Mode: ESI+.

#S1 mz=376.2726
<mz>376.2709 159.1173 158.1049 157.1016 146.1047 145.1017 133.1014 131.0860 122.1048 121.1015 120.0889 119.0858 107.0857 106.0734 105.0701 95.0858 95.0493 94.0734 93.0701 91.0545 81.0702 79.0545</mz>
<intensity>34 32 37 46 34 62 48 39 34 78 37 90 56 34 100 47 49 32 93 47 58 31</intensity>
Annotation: By mass alone: 119.0858 C9H11+, 105.0701 C8H9+, 93.0701 C7H9+. No confident formula. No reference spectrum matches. RT 818 s.

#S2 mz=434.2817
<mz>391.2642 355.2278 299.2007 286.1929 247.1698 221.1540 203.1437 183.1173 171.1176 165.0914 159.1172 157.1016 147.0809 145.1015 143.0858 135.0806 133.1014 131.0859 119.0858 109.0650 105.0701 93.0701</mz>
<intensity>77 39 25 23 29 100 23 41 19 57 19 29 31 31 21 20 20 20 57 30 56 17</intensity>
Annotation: By mass alone: 145.1015 C11H13+, 119.0858 C9H11+, 105.0701 C8H9+. Formula candidates: C25H41NO3P+ 0.18. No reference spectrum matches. RT 829 s.

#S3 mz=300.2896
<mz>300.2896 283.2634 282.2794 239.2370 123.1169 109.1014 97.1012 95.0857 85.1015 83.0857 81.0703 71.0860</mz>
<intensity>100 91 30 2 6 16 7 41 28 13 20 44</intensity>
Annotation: Neutral losses: NH3 to 283.2634, H2O to 282.2794. Fragments: 283.2634 C18H35O2+, 95.0857 C7H11+, 71.0860 C5H11+. [M+H]+ of C18H37NO2; probably Palmitoylethanolamide, CCCCCCCCCCCCCCCC(=O)NCCO or a near isomer. Likely class: Organonitrogen compounds. RT 825 s.
Structure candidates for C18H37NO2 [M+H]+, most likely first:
Palmitoylethanolamide, CCCCCCCCCCCCCCCC(=O)NCCO 75%
2-aminoethyl hexadecanoate, CCCCCCCCCCCCCCCC(=O)OCCN 4%
something else 21%

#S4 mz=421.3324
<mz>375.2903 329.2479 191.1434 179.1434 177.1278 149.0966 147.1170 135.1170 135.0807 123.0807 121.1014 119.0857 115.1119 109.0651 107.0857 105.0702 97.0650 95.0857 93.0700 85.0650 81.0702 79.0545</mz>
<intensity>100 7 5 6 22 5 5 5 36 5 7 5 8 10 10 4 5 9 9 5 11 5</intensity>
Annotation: Neutral losses: C2H6O to 375.2903. Formula candidates: C26H45O4+ 0.74. Assuming C26H45O4+: peaks explained: 375.2903 C24H39O3+, 135.0807 C9H11O+. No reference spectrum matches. RT 840 s.

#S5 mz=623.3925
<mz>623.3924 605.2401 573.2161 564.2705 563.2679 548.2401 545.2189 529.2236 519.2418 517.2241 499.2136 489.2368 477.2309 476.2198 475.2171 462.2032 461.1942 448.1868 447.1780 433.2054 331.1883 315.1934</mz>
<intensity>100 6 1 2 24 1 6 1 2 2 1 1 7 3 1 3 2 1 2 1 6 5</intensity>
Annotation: Best ion formula, uncertain: C36H56NaO7+. Another ion of the same compound would help confirm this. RT 828 s.

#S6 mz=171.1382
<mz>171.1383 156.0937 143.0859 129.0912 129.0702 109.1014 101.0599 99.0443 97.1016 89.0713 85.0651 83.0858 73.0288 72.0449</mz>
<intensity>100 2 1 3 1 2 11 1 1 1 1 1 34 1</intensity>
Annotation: Assigned ions: 129.0912 C7H13O2+, 101.0599 C5H9O2+, 73.0288 C3H5O2+. Tentatively the lipid FA 10:1 (C10H18O2, [M+H]+). RT 825 s.

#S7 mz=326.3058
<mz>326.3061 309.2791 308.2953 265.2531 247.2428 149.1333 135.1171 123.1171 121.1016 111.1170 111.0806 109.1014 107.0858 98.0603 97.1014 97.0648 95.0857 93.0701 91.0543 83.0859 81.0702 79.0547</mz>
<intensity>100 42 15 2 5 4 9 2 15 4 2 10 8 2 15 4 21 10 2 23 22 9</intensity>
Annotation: Neutral losses: NH3 to 309.2791, H2O to 308.2953. Fragment formulas: 309.2791 C20H37O2+, 83.0859 C6H11+, 81.0702 C6H9+. Tentatively the lipid NAE 18:1 (C20H39NO2, [M+H]+). RT 834 s.

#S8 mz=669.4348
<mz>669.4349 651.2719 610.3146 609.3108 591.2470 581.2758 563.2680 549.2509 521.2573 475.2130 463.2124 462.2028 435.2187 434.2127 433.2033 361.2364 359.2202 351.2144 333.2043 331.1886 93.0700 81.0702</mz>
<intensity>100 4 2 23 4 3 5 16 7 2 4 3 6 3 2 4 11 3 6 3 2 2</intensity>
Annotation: By mass alone: 93.0700 C7H9+, 81.0702 C6H9+. No confident formula. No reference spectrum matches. RT 832 s.

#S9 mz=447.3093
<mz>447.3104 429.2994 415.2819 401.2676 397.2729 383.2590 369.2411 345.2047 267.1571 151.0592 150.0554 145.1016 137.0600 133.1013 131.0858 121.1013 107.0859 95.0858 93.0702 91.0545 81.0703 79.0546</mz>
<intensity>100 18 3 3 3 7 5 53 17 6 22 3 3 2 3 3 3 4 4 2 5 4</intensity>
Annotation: Neutral losses: H2O to 429.2994. Fragments: 429.2994 C25H42NaO4+, 345.2047 C19H30NaO4+, 267.1571 C13H24NaO4+, 95.0858 C7H11+, 81.0703 C6H9+, 79.0546 C6H7+. C25H44NaO5+; most likely C25H44O5 as [M+Na]+. No structure assigned. RT 824 s.

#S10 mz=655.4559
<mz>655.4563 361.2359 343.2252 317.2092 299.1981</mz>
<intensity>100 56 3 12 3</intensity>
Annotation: Formula candidates: C38H64NaO7+ 0.21. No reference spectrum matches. RT 824 s.

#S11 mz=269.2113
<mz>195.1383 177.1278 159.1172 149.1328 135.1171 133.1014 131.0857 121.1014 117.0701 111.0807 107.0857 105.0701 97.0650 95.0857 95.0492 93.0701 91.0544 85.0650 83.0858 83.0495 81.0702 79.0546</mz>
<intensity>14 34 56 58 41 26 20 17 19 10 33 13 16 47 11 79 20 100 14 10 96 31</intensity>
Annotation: Fragment formulas: 149.1328 C11H17+, 135.1171 C10H15+, 95.0857 C7H11+, 93.0701 C7H9+, 85.0650 C5H9O+, 81.0702 C6H9+. Best ion formula, uncertain: C16H29O3+. RT 817 s.

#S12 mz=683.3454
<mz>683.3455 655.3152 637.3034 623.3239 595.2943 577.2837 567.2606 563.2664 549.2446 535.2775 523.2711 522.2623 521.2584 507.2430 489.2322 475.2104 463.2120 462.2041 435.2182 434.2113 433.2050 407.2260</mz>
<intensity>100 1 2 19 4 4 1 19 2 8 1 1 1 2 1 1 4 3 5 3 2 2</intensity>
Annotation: Neutral losses: C2H6O to 637.3034, C2H4O2 to 623.3239. No confident formula. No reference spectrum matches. RT 837 s.

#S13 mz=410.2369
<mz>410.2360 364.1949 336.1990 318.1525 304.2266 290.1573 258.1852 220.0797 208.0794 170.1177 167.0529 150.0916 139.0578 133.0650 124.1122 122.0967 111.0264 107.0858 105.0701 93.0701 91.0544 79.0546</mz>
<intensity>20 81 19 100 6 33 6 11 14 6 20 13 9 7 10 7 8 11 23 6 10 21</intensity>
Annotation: Neutral losses: C2H6O to 364.1949. By mass alone: 150.0916 C9H12NO+, 105.0701 C8H9+, 79.0546 C6H7+. Formula candidates: C22H36NO4S+ 0.31. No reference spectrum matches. RT 832 s.

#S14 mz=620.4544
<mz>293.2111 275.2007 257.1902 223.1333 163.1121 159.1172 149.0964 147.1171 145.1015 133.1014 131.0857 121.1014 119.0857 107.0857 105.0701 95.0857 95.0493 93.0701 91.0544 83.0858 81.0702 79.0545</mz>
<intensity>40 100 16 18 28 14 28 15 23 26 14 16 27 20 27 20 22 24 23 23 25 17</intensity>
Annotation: Best ion formula, uncertain: C36H62NO7+. RT 820 s.

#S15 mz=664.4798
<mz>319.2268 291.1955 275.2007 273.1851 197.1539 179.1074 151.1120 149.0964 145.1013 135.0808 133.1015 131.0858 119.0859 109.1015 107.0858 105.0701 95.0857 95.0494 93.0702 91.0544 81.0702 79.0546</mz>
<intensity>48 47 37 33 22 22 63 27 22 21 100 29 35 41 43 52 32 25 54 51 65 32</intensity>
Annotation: Formula candidates: C38H66NO8+ 0.69. Assuming C38H66NO8+: main product ions: 151.1120 C10H15O+, 133.1015 C10H13+, 93.0702 C7H9+, 81.0702 C6H9+. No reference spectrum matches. RT 842 s.

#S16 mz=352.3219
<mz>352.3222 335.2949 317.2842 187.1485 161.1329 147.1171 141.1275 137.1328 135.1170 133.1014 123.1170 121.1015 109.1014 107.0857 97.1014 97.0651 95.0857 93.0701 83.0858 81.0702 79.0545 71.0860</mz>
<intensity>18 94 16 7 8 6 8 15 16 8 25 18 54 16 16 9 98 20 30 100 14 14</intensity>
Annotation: Neutral losses: NH3 to 335.2949, H2O + NH3 to 317.2842. Tentatively the lipid FA 22:3 (C22H38O2, [M+NH4]+). RT 832 s.

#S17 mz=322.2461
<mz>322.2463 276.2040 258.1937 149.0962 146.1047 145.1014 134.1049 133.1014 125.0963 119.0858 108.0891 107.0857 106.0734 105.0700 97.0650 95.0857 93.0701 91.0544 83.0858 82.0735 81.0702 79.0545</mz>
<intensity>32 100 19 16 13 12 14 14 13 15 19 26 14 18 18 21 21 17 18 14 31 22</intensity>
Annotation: Neutral losses: C2H6O to 276.2040. The ion is C20H33O3+. The selected precursor is its M+1 isotope peak. RT 827 s.

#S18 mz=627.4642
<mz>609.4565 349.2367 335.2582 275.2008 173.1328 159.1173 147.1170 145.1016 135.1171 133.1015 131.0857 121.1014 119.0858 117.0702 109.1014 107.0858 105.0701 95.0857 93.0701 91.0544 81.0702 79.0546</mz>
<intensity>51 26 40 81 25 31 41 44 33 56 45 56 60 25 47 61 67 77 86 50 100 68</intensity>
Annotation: Fragment formulas: 275.2008 C18H27O2+, 95.0857 C7H11+, 93.0701 C7H9+, 81.0702 C6H9+. Best ion formula, uncertain: C39H63O6+. RT 833 s.

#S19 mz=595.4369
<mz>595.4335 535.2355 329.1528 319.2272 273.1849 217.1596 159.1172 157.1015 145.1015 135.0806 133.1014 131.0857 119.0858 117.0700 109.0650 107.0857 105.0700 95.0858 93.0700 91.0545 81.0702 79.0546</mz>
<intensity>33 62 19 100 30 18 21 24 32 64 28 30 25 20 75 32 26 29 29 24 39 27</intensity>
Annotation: By mass alone: 135.0806 C9H11O+, 109.0650 C7H9O+, 81.0702 C6H9+. Formula candidates: C38H59O5+ 0.88. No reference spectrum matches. RT 840 s.

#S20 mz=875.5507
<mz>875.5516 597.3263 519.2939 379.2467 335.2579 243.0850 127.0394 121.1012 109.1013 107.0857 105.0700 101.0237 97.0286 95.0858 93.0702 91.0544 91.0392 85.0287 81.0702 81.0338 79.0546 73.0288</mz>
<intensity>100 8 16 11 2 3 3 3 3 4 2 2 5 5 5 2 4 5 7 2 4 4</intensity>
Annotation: Main product ions: 379.2467 C20H36NaO5+, 93.0702 C7H9+, 85.0287 C4H5O2+, 81.0702 C6H9+. C47H80NaO13+; most likely C47H80O13 as [M+Na]+. No structure assigned. RT 827 s.

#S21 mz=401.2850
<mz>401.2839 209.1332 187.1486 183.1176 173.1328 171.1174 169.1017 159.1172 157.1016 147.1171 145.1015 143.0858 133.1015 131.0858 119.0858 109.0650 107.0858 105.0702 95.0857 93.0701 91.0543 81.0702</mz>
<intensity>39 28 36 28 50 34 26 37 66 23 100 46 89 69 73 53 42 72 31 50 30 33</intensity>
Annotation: By mass alone: 145.1015 C11H13+, 133.1015 C10H13+, 119.0858 C9H11+. Formula candidates: C29H37O+ 0.75. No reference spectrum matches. RT 831 s.

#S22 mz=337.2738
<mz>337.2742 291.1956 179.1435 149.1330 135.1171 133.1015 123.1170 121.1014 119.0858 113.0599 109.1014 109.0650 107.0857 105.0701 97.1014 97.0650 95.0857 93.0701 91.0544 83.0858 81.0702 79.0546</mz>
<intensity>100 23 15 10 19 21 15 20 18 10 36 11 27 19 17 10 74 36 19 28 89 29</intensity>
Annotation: Fragment formulas: 109.1014 C8H13+, 95.0857 C7H11+, 93.0701 C7H9+, 81.0702 C6H9+. Tentatively the lipid MG 18:2 (C21H38O4, [M+H-H2O]+). RT 841 s.

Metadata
Source given for the study: Solanum lycopersicum
MS platform: Q Exactive
Method: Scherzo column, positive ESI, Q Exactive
Extract: methanol-water (1:1)
Material: soil
Data set: Tomato Endophyte Positive Mode
